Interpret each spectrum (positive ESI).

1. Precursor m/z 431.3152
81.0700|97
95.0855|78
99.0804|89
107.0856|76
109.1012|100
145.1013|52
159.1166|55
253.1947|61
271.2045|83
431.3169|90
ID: Fragments with one fitting formula: 159.1166 C12H15+, 145.1013 C11H13+, 109.1012 C8H13+, 107.0856 C8H11+, 95.0855 C7H11+, 81.0700 C6H9+. Retention 3.4 min.

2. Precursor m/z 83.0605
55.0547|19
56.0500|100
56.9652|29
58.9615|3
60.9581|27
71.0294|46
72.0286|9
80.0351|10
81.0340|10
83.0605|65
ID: The ion is C4H7N2+. A better scan would help confirm this. Retention 3.4 min.

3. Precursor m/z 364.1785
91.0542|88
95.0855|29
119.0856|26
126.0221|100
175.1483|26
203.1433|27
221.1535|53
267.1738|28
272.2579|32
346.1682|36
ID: A weak lead: FA 14:2;O2 amide of taurine, C16H29NO6S, [M+H]+. Retention 3.4 min.
Peak formulas, by exact mass: 346.1682: C16H28NO5S+ (H2O lost) | 221.1535: C14H21O2+ | 203.1433: C14H19O+ | 175.1483: C13H19+ | 126.0221: C2H8NO3S+ | 119.0856: C9H11+ | 95.0855: C7H11+ | 91.0542: C7H7+

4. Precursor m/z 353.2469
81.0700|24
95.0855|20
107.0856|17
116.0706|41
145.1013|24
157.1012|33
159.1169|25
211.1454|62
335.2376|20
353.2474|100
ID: Precursor loses H2O to 335.2376. Fragments with one fitting formula: 159.1169 C12H15+, 157.1012 C12H13+, 145.1013 C11H13+, 116.0706 C5H10NO2+, 107.0856 C8H11+, 95.0855 C7H11+, 81.0700 C6H9+. Candidate ion formulas, none certain: C16H37N2O4S+, score 0.11. Retention 3.4 min.

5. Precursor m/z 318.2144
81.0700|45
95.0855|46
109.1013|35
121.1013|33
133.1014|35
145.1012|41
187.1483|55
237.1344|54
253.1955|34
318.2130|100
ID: Best ion formula, uncertain: C20H29O3+. What was isolated is the M+1 isotope of that ion. Retention 3.4 min.

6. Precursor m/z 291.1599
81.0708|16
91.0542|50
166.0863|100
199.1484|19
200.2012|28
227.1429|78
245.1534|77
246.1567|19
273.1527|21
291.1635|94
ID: Precursor loses CH2O2 to 245.1534, CH2O2 + H2O to 227.1429. Fragments with one fitting formula: 91.0542 C7H7+, 81.0708 C6H9+. Possible markers: 91.0542 (benzyl or tropylium). Retention 3.4 min.

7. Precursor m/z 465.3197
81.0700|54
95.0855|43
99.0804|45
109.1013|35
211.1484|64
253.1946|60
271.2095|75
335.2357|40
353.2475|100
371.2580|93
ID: Fragments with one fitting formula: 109.1013 C8H13+, 95.0855 C7H11+, 81.0700 C6H9+. Retention 3.4 min.

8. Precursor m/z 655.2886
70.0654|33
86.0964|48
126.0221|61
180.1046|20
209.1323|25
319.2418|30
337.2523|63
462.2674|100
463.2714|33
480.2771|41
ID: Likely formula C28H47NO11S2 ([M+NH4]+, ion C28H51N2O11S2+). Retention 3.4 min.
Peak formulas, by exact mass: 180.1046: C7H18NO2S+ | 126.0221: C2H8NO3S+ | 86.0964: C5H12N+ | 70.0654: C4H8N+

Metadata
Organism: Mus musculus
Mass spectrometer: Q-Exactive
Preparation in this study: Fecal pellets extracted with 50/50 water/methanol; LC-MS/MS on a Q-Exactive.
Setting: In chamber
Latitude and longitude as deposited: 32.84 N, 117.26 W
Medium: high-fat diet
Material: feces
Extract: 50/50 water/methanol
Genotype: LDLR knockout
Time: collection 9
Cage: 9
Dose: 4 weeks
Treatment: intermittent hypoxia (IHH)
Data set: Mouse Fecal Metabolites
